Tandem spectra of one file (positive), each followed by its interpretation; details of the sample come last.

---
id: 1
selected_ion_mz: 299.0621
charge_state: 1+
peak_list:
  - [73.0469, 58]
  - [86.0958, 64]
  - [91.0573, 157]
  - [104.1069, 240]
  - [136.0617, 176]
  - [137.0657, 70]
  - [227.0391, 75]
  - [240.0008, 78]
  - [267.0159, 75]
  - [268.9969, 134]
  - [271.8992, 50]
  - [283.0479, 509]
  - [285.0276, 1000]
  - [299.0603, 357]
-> By mass alone: 104.1069 C5H14NO+, 86.0958 C5H12N+. Often a marker: 104.1069 (choline); isomers are possible. Eluted at 83 s.

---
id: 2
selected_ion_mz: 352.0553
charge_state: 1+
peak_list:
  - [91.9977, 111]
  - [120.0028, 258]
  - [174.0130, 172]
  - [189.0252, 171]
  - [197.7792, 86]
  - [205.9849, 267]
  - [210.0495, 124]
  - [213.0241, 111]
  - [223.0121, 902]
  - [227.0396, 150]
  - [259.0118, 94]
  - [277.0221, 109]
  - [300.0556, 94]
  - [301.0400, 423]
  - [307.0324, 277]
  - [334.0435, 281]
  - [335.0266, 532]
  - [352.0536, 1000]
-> Mass differences fit H2O to 334.0435, CH3NO to 307.0324, C2H5NO2 to 277.0221, C5H7NO3 to 223.0121. Eluted at 81 s.

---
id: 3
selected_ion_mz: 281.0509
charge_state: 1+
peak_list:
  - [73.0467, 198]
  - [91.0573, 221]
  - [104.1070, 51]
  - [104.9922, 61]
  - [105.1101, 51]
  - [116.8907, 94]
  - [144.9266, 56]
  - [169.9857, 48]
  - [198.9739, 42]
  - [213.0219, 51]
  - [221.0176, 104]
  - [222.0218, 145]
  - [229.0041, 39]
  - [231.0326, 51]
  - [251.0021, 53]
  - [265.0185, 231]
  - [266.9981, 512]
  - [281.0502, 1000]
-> Reads as siloxane background ion. A better scan would help confirm this. Estimated probability 0.93. Eluted at 75 s.

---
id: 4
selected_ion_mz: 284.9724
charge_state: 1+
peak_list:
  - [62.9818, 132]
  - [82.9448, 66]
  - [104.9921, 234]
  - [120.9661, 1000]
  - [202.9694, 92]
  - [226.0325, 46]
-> Reads as inorganic or metal-containing ion. Estimated probability 0.80. Eluted at 68 s.

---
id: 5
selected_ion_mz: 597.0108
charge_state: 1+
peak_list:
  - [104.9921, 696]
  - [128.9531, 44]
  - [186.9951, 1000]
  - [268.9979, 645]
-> Probably not a sample metabolite as such: salt cluster ion, C14H21O14Na8+. Estimated probability 0.94. Eluted at 76 s.

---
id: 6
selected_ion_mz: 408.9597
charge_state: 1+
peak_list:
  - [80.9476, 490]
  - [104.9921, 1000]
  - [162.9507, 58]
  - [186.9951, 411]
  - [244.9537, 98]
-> Probably not a sample metabolite as such: salt cluster ion, C8H12O8ClNa6+. Estimated probability 0.95. Eluted at 74 s.

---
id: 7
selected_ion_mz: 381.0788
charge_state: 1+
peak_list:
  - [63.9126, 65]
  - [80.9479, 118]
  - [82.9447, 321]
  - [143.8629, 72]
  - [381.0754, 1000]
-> Reads as inorganic or metal-containing ion. Estimated probability 0.65. Eluted at 63 s.

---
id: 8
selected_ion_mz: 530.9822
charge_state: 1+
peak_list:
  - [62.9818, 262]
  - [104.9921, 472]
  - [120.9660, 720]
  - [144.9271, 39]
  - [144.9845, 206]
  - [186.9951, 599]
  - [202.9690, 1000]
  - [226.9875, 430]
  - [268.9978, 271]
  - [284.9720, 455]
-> Reads as inorganic or metal-containing ion. Estimated probability 0.80. Eluted at 76 s.

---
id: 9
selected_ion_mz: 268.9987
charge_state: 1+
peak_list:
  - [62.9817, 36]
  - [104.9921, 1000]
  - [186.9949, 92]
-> Probably not a sample metabolite as such: salt cluster ion, C6H9O6Na4+. Estimated probability 0.97. Eluted at 86 s.

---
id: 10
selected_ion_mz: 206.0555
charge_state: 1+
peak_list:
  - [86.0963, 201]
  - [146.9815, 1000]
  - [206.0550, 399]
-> Likely Phosphocholine, C[N+](C)(C)CCOP(=O)([O-])O (C5H14NO4P, [M+Na]+). Class: Organic phosphoric acids and derivatives. Estimated probability 0.89. Eluted at 77 s.
Peak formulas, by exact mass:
86.0963 C5H12N+
146.9815 C2H5NaO4P+ (loss of C3H9N)
206.0550 C5H14NNaO4P+ (precursor)
Candidates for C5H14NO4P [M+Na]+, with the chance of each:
0.89 Phosphocholine, C[N+](C)(C)CCOP(=O)([O-])O
0.11 other

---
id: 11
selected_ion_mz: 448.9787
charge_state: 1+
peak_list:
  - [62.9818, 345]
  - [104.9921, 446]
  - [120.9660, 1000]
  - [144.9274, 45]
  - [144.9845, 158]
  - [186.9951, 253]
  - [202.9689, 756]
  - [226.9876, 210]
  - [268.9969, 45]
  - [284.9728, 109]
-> Reads as inorganic or metal-containing ion. Estimated probability 0.80. Eluted at 76 s.

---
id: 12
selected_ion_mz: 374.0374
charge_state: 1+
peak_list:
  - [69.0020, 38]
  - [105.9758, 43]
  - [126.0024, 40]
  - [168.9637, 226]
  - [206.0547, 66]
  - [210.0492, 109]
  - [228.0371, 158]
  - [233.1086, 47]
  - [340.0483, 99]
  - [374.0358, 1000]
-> Mass differences fit H2S to 340.0483. Eluted at 86 s.

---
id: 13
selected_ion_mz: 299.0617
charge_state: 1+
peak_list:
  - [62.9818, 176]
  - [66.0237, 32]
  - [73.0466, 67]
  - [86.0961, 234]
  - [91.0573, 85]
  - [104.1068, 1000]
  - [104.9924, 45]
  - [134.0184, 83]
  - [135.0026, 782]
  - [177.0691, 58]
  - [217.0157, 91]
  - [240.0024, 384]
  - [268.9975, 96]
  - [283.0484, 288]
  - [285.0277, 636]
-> By mass alone: 86.0961 C5H12N+. Often a marker: 86.0961 (leucine or isoleucine immonium); isomers are possible. Eluted at 77 s.

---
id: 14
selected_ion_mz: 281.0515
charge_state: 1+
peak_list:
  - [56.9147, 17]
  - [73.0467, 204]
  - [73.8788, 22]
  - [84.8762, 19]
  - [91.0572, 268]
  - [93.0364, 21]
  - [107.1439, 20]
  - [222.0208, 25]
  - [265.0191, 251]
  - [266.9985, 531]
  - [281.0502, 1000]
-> Reads as siloxane background ion. Estimated probability 0.95. Eluted at 82 s.

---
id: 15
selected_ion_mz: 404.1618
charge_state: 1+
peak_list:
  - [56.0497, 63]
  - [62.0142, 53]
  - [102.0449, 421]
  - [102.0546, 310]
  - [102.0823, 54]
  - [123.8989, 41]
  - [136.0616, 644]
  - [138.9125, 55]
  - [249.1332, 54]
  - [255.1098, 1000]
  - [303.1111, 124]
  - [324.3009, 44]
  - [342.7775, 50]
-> By mass alone: 136.0616 C5H6N5+, 102.0546 C4H8NO2+, 56.0497 C3H6N+. Often a marker: 136.0616 (protonated adenine); isomers are possible. Eluted at 84 s.

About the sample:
Sample origin: Homo sapiens
Acquired on: Thermo Q Exactive Orbitrap
Run details: genotype: wild type; time: 24 hours; strain: A549; material: lung cancer cells; method: reversed phase C18, positive mode; chromatography: Reversed phase; Phenomenex Kinetex C18 (150 x 2.1mm,2.6um)
Study: Compare lipid homeostasis in two distinct non-small cell lung cancer cell lines
Accession: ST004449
